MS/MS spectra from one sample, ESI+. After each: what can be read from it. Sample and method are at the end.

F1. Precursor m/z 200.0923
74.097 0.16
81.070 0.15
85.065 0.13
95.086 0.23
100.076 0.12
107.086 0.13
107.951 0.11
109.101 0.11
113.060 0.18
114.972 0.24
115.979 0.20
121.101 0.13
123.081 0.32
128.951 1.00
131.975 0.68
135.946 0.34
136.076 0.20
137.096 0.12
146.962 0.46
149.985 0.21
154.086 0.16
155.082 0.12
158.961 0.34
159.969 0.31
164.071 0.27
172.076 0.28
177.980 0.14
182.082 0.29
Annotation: The ion is C9H14NO4+. Another ion of the same compound would help confirm this. Some main peaks are unassigned, so the spectrum may be mixed. tR 181 s.

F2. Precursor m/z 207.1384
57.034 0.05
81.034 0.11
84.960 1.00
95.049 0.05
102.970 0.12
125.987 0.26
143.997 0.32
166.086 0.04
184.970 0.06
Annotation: The ion is C13H19O2+. Another ion of the same compound would help confirm this. Some main peaks are unassigned, so the spectrum may be mixed. tR 186 s.

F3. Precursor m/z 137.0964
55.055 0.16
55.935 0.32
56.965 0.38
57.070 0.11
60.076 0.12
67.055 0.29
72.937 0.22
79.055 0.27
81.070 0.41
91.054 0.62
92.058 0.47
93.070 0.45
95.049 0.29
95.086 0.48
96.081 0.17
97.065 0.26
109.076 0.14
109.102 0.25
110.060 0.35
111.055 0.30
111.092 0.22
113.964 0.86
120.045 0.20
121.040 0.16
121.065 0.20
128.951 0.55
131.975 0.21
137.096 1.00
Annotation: The ion is C9H13O+. tR 192 s.

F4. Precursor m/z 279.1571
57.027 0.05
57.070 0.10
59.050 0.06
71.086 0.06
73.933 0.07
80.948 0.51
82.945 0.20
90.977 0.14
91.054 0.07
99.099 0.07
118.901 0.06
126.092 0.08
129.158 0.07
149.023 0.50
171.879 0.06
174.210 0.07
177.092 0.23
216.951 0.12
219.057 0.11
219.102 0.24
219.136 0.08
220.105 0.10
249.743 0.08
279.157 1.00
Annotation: Best ion formula, uncertain: C14H24NaO4+. Another ion of the same compound would help confirm this. tR 194 s.

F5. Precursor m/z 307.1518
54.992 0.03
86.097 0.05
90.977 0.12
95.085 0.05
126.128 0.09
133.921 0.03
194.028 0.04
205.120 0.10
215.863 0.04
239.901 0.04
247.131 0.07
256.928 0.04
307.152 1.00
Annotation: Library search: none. Formula: undetermined. Mass differences fit C2H4O2 to 247.131. Small ions: 126.128 C8H16N+, 95.085 C7H11+, 86.097 C5H12N+. Often a marker: 86.097 (leucine or isoleucine immonium); isomers are possible. tR 220 s.

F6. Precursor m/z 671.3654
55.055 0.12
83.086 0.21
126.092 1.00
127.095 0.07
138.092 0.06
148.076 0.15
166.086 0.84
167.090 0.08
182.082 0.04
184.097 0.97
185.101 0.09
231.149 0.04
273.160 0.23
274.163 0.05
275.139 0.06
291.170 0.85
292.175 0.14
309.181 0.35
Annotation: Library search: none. Ranked ion formulas (unconfirmed): C35H51N4O9+ (89% of fragment height). Small ions: 138.092 C8H12NO+, 126.092 C7H12NO+, 83.086 C6H11+, 55.055 C4H7+. tR 229 s.

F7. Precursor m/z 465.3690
60.045 0.06 "C2H6NO+"
64.978 0.05
77.988 0.04
81.070 0.05 "C6H9+"
83.049 0.14 "C5H7O+"
84.081 1.00 "C5H10N+"
95.086 0.05 "C7H11+"
101.060 0.05 "C5H9O2+"
108.940 0.04
126.022 0.06
128.071 0.06 "C6H10NO2+"
128.107 0.07 "C7H14NO+"
130.087 0.72 "C6H12NO2+"
194.936 0.06
262.922 0.10
278.249 0.07 "C18H32NO+"
295.319 0.05
336.290 0.11 "C21H38NO2+"
343.261 0.05
407.327 0.08 "C24H43N2O3+ (C3H6O lost)"
465.369 0.32 "C27H49N2O4+ (precursor)"
Annotation: C27H49N2O4+; most likely C27H48N2O4 as [M+H]+. No structure assigned. Likely class: Carboxylic acids and derivatives. Estimated probability 0.73. tR 243 s.

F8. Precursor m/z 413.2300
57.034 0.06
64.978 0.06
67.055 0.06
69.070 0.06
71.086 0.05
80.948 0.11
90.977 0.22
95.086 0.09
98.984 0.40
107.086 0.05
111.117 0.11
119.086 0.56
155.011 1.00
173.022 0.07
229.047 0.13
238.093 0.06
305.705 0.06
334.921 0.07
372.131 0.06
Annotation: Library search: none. Ranked ion formulas (unconfirmed): C18H38O8P+ (66% of fragment height); C23H34NaO5+ (66% of fragment height). The first would be C18H37O8P as [M+H]+. If C18H38O8P+: fragments: 229.047 C6H14O7P+, 173.022 C3H10O6P+, 155.011 C3H8O5P+, 119.086 C9H11+, 111.117 C8H15+, 107.086 C8H11+, 98.984 H4O4P+, 95.086 C7H11+, 71.086 C5H11+, 69.070 C5H9+, 67.055 C5H7+, 57.034 C3H5O+. tR 279 s.

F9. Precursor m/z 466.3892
60.045 0.75 "C2H6NO+"
67.055 0.05 "C5H7+"
81.070 0.05 "C6H9+"
86.096 0.06 "C5H12N+"
89.060 0.04
93.070 0.09 "C7H9+"
104.107 0.21 "C5H14NO+"
111.081 0.09 "C7H11O+"
129.091 0.05 "C7H13O2+"
170.118 0.12 "C9H16NO2+"
184.074 0.28 "C9H12O4+•"
188.129 1.00 "C9H18NO3+"
189.133 0.08
190.072 0.05
262.923 0.08
333.080 0.04
419.898 0.04
446.391 0.05
466.390 0.30 "C28H52NO4+ (precursor)"
Annotation: Best ion formula, uncertain: C28H52NO4+. Estimated probability 0.58. tR 291 s.

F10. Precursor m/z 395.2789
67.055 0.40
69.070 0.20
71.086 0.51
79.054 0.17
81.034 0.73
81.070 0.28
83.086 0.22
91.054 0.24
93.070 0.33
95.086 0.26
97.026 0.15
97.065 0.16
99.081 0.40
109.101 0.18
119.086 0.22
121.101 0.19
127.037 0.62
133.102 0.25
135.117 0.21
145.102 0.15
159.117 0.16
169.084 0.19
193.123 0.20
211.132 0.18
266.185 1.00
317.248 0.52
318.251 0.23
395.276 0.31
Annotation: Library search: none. Formula: undetermined. Small ions: 159.117 C12H15+, 145.102 C11H13+, 135.117 C10H15+, 133.102 C10H13+, 121.101 C9H13+, 119.086 C9H11+, 109.101 C8H13+, 99.081 C6H11O+, 97.065 C6H9O+, 95.086 C7H11+, 93.070 C7H9+, 91.054 C7H7+, 83.086 C6H11+, 81.070 C6H9+, 81.034 C5H5O+, 79.054 C6H7+, 71.086 C5H11+, 69.070 C5H9+, 67.055 C5H7+. Often a marker: 91.054 (benzyl or tropylium); isomers are possible. tR 294 s.

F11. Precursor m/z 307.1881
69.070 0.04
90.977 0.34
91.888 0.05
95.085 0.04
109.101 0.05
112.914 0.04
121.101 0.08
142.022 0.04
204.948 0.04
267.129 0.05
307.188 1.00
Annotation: Best ion formula, uncertain: C16H28NaO4+. Another ion of the same compound would help confirm this. tR 298 s.

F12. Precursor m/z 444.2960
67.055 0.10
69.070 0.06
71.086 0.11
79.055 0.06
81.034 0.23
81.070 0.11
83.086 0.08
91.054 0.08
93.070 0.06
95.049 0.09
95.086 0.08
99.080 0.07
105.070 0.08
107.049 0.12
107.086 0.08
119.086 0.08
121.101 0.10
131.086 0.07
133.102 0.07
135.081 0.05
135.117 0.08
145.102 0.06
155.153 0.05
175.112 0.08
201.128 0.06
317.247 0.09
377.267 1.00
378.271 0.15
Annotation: Best ion formula, uncertain: C23H42NO7+. This spectrum alone may not be enough to confirm it. tR 298 s.

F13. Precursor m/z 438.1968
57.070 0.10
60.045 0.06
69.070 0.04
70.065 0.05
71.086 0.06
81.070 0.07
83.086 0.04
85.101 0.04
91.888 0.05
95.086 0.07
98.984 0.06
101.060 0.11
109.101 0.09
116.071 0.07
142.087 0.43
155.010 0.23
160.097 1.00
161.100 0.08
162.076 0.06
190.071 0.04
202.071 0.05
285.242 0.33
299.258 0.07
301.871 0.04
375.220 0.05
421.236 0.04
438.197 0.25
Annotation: Best ion formula, uncertain: C24H30NaO6+. The selected precursor is its M+1 isotope peak. tR 302 s.

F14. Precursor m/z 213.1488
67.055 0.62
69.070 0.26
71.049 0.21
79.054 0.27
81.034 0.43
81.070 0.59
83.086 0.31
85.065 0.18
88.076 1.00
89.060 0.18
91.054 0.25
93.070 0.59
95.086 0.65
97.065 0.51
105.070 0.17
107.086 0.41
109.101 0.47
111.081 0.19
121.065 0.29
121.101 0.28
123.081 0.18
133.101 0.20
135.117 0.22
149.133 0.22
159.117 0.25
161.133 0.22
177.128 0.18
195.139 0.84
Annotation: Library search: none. Formula: undetermined. Mass differences fit H2O to 195.139, 2 H2O to 177.128, 3 H2O to 159.117, CH2O2 + H2O to 149.133. Small ions: 161.133 C12H17+, 149.133 C11H17+, 135.117 C10H15+, 123.081 C8H11O+, 121.101 C9H13+, 111.081 C7H11O+, 109.101 C8H13+, 107.086 C8H11+, 97.065 C6H9O+, 95.086 C7H11+, 93.070 C7H9+, 89.060 C4H9O2+, 85.065 C5H9O+, 83.086 C6H11+, 81.070 C6H9+, 81.034 C5H5O+, 79.054 C6H7+, 71.049 C4H7O+, 69.070 C5H9+, 67.055 C5H7+. Often a marker: 89.060 (polyethylene glycol unit); isomers are possible. tR 307 s.

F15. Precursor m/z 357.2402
67.055 0.05 "C5H7+"
69.070 0.03 "C5H9+"
71.086 0.02 "C5H11+"
79.055 0.03 "C6H7+"
81.070 0.10 "C6H9+"
83.086 0.02 "C6H11+"
90.977 0.18
91.054 0.02 "C7H7+"
91.889 0.02
93.070 0.05 "C7H9+"
95.086 0.10 "C7H11+"
99.081 0.02 "C6H11O+"
105.070 0.02 "C8H9+"
107.086 0.06 "C8H11+"
109.101 0.04 "C8H13+"
119.086 0.03 "C9H11+"
121.101 0.05 "C9H13+"
123.117 0.03 "C9H15+"
131.086 0.03 "C10H11+"
133.102 0.03 "C10H13+"
135.117 0.08 "C10H15+"
147.117 0.03 "C11H15+"
149.133 0.03 "C11H17+"
159.117 0.04 "C12H15+"
161.132 0.03 "C12H17+"
220.935 0.15
288.922 0.06
357.240 1.00 "C21H34NaO3+ (precursor)"
Annotation: The ion is C21H34NaO3+. Another ion of the same compound would help confirm this. Estimated probability 0.92. tR 315 s.

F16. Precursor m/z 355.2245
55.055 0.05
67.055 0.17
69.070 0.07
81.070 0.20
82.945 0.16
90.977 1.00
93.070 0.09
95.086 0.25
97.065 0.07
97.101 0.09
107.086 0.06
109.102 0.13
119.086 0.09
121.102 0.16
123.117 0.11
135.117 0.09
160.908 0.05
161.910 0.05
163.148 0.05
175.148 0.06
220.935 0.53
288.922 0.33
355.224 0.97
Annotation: The ion is C21H32NaO3+. Another ion of the same compound would help confirm this. Some main peaks are unassigned, so the spectrum may be mixed. tR 324 s.

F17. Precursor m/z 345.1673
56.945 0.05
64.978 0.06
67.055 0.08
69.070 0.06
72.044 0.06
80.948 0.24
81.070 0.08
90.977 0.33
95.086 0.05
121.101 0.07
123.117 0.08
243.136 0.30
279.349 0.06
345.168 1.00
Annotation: Best ion formula, uncertain: C18H26NaO5+. tR 326 s.

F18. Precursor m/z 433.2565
59.050 0.05 "C3H7O+"
81.070 0.07 "C6H9+"
119.086 0.07 "C9H11+"
122.034 0.05
125.021 0.22 "C4H6NaO3+"
135.081 0.04 "C9H11O+"
182.056 0.17
191.105 0.05 "C10H16NaO2+"
195.063 0.05 "C8H12NaO4+"
203.105 0.12 "C11H16NaO2+"
221.079 0.28 "C10H14NaO4+"
235.094 0.05 "C11H16NaO4+"
243.136 0.09 "C14H20NaO2+"
264.133 0.17
293.136 0.06 "C14H22NaO5+"
305.136 1.00 "C15H22NaO5+"
306.139 0.14
331.224 0.17 "C19H32NaO3+"
345.167 0.60 "C18H26NaO5+ (C5H12O lost)"
346.170 0.17
373.235 0.07 "C21H34NaO4+ (C2H4O2 lost)"
433.256 0.34 "C23H38NaO6+ (precursor)"
Annotation: Best ion formula, uncertain: C23H38NaO6+. Estimated probability 0.68. tR 328 s.
Chance of each structure for C23H38O6 [M+Na]+: ornoprostil, CCCCC(C)CC(O)C=CC1C(O)CC(=O)C1CC(=O)CCCCC(=O)OC 0.33; not listed 0.67

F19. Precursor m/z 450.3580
86.097 0.08 "C5H12N+"
118.050 0.14 "C4H8NO3+"
128.107 0.50 "C7H14NO+"
146.118 0.09 "C7H16NO2+"
163.133 0.05 "C8H19O3+"
174.113 1.00 "C8H16NO3+"
175.116 0.07
322.154 0.05
363.157 0.05
Annotation: Best ion formula, uncertain: C27H48NO4+. Estimated probability 0.60. tR 331 s.
